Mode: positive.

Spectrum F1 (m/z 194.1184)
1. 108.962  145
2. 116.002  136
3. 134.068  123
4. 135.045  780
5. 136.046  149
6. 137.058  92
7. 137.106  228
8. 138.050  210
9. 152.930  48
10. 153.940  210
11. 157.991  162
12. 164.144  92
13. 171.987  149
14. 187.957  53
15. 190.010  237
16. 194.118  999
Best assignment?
Tentative composition C11H16NO2+. This scan alone may not settle the call. It comes off at 10.6 min.

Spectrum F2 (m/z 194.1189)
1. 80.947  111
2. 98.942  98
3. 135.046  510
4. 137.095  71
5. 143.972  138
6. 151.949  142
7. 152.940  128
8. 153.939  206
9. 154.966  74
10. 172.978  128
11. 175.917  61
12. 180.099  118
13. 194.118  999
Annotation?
Tentative composition C11H16NO2+. This scan alone may not settle the call. Much of the strong signal is not assigned to this ion. It comes off at 10.6 min.

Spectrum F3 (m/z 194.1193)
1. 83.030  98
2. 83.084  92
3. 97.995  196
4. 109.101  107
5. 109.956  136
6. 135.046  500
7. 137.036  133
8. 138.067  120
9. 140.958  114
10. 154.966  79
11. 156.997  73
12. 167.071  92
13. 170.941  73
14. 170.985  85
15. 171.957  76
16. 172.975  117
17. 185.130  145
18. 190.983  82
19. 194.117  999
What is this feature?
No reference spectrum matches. No formula scored well. Precursor loses C3H9N to 135.046. It comes off at 10.7 min.

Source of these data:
Mass spectrometer: maXis 4G
Run type: blank
Dataset: Nobel twin study blood plasma
Keywords: blood, serum, twins, NAFLD, Cirrhosis
